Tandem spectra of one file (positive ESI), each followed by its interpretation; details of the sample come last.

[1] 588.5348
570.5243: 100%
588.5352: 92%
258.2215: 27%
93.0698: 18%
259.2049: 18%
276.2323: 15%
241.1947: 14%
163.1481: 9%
Likely the lipid Cer 38:4;O2 (C38H69NO3, [M+H]+).
Peaks: 588.5352 C38H70NO3+ precursor; 570.5243 C38H68NO2+ loss of H2O; 276.2323 C18H30NO+; 259.2049 C18H27O+; 258.2215 C18H28N+; 241.1947 C18H25+; 163.1481 C12H19+; 93.0698 C7H9+

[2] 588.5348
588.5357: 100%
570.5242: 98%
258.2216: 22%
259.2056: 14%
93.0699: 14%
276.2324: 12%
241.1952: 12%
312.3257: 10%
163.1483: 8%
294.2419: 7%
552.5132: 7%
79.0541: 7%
Likely the lipid Cer 38:4;O2 (C38H69NO3, [M+H]+).
Peaks: 588.5357 C38H70NO3+ precursor; 570.5242 C38H68NO2+ loss of H2O; 552.5132 C38H66NO+ loss of 2 H2O; 312.3257 C20H42NO+; 294.2419 C18H32NO2+; 276.2324 C18H30NO+; 259.2056 C18H27O+; 258.2216 C18H28N+; 241.1952 C18H25+; 163.1483 C12H19+; 93.0699 C7H9+; 79.0541 C6H7+

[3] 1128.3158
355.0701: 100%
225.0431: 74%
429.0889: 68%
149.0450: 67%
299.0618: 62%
Likely siloxane background ion.

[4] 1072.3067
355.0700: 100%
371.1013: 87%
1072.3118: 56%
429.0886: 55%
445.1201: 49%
Likely siloxane background ion.

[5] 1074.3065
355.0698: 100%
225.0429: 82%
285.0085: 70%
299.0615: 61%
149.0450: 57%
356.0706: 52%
Likely siloxane background ion.

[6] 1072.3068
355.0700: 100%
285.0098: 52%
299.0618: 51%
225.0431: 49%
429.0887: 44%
Likely siloxane background ion.

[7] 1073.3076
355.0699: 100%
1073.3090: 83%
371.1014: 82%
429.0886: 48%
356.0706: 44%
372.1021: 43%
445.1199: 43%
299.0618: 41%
Likely siloxane background ion.

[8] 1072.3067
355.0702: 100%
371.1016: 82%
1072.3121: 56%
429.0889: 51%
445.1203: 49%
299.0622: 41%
Likely siloxane background ion.
